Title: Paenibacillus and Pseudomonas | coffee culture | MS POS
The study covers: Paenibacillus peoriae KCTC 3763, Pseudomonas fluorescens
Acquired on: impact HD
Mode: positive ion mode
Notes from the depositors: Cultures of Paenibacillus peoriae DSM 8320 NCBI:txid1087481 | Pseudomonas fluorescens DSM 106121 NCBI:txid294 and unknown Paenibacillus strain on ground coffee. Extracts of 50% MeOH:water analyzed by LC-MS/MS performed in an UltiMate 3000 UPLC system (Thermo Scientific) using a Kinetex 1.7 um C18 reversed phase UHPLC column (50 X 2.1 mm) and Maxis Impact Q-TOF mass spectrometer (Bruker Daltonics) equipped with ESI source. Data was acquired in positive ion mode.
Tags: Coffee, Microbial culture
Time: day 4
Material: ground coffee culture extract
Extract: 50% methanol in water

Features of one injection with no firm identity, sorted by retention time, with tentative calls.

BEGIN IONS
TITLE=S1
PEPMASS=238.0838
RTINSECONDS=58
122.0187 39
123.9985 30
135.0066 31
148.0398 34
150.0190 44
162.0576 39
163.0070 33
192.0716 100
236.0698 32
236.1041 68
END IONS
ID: Ion formula probably C10H12N3O4+. This ion alone may not settle the call. Some main peaks are unassigned, so the spectrum may be mixed.

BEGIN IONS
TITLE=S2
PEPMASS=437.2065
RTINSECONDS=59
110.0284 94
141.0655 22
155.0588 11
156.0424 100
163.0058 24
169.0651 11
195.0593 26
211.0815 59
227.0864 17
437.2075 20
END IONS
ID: Low-mass fragments fit 141.0655 C6H9N2O2+.

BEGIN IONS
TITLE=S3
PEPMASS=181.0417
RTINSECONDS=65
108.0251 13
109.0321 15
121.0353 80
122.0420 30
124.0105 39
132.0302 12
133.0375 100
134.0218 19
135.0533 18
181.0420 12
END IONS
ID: Neutral losses: CH4S to 133.0375.

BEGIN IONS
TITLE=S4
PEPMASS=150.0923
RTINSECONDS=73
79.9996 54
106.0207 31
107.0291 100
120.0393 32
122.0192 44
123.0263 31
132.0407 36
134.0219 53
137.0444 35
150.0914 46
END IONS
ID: Ion formula probably C9H12NO+. This scan alone may not settle the call. Some main peaks are unassigned, so the spectrum may be mixed.

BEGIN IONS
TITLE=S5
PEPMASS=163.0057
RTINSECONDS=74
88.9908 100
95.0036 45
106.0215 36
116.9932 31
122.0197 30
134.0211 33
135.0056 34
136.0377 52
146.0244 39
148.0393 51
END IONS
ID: Likely metal adduct ion.

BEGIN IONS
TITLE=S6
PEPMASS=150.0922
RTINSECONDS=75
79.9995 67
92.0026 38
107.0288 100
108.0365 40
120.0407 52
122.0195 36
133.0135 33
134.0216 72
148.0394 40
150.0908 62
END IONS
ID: Ion formula probably C9H12NO+. This scan alone may not settle the call. Some main peaks are unassigned, so the spectrum may be mixed.

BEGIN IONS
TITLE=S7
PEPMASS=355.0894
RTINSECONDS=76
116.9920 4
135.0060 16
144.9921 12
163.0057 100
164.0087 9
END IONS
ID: Candidate ion formulas, none certain: C16H14F3N2O4+, score 0.09.

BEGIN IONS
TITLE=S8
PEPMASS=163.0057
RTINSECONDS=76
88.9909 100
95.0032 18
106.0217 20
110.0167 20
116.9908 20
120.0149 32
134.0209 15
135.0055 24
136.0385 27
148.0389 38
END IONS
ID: Likely metal adduct ion.

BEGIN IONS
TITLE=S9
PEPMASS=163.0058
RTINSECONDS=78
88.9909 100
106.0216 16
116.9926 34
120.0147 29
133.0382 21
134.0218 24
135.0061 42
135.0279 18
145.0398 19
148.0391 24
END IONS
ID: Likely metal adduct ion.

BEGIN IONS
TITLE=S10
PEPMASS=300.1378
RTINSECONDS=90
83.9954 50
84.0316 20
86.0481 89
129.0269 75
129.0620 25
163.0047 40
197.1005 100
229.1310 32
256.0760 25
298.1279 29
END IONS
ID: No confident match or formula.

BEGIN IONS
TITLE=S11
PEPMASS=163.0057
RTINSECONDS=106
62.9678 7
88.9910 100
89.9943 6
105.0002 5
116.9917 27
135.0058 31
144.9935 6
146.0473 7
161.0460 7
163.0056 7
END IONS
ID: Likely metal adduct ion.

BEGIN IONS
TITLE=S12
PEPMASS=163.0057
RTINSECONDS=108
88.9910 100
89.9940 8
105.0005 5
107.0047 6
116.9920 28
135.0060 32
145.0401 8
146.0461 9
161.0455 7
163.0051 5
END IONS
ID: Likely metal adduct ion.

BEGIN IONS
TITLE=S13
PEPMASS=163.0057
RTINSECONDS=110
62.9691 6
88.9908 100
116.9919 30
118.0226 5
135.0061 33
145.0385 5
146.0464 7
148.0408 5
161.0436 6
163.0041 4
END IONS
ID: Likely metal adduct ion.

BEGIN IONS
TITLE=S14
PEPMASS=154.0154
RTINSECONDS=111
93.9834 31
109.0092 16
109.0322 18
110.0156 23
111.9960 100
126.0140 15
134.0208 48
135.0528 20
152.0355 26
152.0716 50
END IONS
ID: No annotation.

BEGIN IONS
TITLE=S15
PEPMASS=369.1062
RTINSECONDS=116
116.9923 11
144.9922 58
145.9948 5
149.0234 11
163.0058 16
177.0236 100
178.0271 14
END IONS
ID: Candidate ion formulas, none certain: C17H16F3N2O4+, score 0.18.

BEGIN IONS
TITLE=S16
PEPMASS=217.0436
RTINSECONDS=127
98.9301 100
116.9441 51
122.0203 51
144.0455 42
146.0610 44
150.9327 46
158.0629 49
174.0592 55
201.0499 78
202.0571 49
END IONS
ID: Likely inorganic or metal-containing ion. This scan alone may not settle the call.

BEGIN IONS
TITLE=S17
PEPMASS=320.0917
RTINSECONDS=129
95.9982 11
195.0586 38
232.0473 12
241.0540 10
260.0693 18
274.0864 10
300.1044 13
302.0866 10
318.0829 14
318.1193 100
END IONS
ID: Neutral losses: CH2O2 to 274.0864, C2H4O2 to 260.0693.

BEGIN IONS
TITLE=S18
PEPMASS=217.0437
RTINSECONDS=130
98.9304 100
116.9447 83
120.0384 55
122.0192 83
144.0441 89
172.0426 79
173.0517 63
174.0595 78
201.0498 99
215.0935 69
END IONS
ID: Likely inorganic or metal-containing ion. This scan alone may not settle the call.

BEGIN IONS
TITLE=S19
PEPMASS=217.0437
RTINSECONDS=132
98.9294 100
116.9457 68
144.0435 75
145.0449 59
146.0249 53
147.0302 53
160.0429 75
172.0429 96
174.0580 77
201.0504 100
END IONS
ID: Likely inorganic or metal-containing ion. This scan alone may not settle the call.

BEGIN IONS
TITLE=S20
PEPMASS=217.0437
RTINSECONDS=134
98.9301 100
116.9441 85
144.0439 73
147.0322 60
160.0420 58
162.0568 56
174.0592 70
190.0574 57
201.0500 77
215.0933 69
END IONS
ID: Likely inorganic or metal-containing ion. This scan alone may not settle the call.

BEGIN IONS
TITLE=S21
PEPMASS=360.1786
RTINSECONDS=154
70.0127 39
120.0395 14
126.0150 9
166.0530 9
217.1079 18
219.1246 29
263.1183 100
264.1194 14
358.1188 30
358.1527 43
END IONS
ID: Likely calcium adduct ion: CaC12H31N3O5Na+.

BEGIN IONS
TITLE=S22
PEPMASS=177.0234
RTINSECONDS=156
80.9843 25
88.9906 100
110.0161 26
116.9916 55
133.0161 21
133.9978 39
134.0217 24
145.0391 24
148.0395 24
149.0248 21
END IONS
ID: Likely calcium adduct ion: CaC5H12NOCl+.

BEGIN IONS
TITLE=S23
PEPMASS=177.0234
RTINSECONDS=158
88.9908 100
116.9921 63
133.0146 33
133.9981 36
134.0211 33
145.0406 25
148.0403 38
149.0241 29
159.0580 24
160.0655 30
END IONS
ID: Likely calcium adduct ion: CaC5H12NOCl+.

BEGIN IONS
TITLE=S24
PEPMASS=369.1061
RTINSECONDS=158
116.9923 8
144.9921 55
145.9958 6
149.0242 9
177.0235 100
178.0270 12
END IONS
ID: Candidate ion formulas, none certain: C17H16F3N2O4+, score 0.19.

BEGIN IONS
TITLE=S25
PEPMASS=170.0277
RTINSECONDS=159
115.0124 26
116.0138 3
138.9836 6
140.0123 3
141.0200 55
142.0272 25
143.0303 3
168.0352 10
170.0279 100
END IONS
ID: Likely calcium adduct ion: CaC9H8N+.

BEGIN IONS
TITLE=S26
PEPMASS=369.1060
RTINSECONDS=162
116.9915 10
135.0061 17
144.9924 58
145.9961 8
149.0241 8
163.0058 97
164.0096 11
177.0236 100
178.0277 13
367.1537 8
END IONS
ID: Candidate ion formulas, none certain: C17H16F3N2O4+, score 0.11.

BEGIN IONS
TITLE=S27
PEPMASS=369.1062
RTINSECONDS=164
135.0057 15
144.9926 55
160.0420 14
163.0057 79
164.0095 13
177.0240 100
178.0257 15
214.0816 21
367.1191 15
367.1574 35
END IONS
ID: Candidate ion formulas, none certain: C17H16F3N2O4+, score 0.09.

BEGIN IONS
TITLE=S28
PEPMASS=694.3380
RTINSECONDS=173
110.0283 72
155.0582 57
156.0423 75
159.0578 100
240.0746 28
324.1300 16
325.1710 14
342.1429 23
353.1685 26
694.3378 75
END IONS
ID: No confident match or formula.

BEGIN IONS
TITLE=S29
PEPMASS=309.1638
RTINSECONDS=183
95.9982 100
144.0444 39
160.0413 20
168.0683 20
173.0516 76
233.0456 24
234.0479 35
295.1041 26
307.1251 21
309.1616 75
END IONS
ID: Likely calcium adduct ion: CaC10H29N4O2S+.

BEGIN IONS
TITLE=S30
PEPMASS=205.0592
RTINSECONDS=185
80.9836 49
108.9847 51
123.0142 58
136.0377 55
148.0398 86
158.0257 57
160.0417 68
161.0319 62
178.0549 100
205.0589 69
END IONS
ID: No confident match or formula.

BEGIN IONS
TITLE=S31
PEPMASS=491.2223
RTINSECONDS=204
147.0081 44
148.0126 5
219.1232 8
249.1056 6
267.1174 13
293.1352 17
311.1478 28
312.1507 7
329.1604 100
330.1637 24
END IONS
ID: Candidate ion formulas, none certain: C25H35N2O6S+, score 0.15.

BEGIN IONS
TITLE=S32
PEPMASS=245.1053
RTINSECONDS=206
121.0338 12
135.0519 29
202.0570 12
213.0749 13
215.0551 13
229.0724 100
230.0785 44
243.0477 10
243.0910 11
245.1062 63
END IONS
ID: Candidate ion formulas, none certain: C12H13N4O2+, score 0.25.

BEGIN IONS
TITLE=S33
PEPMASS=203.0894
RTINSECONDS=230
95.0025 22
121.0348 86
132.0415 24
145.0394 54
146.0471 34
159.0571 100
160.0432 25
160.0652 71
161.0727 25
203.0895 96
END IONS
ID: No annotation.

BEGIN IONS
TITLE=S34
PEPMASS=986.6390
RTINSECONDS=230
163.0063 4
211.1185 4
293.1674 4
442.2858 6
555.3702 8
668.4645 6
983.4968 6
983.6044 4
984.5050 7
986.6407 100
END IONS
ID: No annotation.
